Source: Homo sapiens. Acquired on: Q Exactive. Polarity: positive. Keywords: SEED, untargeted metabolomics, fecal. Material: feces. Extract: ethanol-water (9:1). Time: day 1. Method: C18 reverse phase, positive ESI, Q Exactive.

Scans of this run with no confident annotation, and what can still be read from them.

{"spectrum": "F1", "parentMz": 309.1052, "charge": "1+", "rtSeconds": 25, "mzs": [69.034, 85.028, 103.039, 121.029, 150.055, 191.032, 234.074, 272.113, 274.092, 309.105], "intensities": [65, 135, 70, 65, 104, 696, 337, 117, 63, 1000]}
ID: Best ion formula, uncertain: C12H18N2NaO6+. Another ion of the same compound would help confirm this. Estimated probability 0.51.
Peak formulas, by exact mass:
  69.034 = C4H5O+
  85.028 = C4H5O2+
  103.039 = C4H7O3+
  121.029 = C7H5O2+
  150.055 = C8H8NO2+
  191.032 = C8H8NaO4+
  234.074 = C10H13NNaO4+ (loss of C2H5NO2)
  272.113 = C12H18NO6+ (loss of NNa)
  309.105 = precursor

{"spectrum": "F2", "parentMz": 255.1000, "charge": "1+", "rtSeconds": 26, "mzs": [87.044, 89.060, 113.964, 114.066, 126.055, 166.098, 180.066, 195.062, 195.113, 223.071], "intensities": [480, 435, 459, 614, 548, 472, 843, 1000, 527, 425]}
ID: By mass alone: 89.060 C4H9O2+, 87.044 C4H7O2+. Possible markers: 89.060 (polyethylene glycol unit). Formula: undetermined. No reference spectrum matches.

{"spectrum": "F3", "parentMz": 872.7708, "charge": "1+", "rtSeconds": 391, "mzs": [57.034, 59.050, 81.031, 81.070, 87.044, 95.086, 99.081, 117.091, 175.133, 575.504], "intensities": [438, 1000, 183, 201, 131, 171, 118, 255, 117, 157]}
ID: Best ion formula, uncertain: C55H102NO6+.
Peak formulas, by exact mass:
  57.034 = C3H5O+
  59.050 = C3H7O+
  81.070 = C6H9+
  87.044 = C4H7O2+
  95.086 = C7H11+
  99.081 = C6H11O+
  117.091 = C6H13O2+
  175.133 = C9H19O3+
  575.504 = C37H67O4+

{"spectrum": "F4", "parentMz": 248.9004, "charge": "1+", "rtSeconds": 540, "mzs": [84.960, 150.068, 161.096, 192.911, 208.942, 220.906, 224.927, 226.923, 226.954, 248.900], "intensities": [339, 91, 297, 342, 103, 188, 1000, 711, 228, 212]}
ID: Reads as inorganic or metal-containing ion. Estimated probability 0.80.
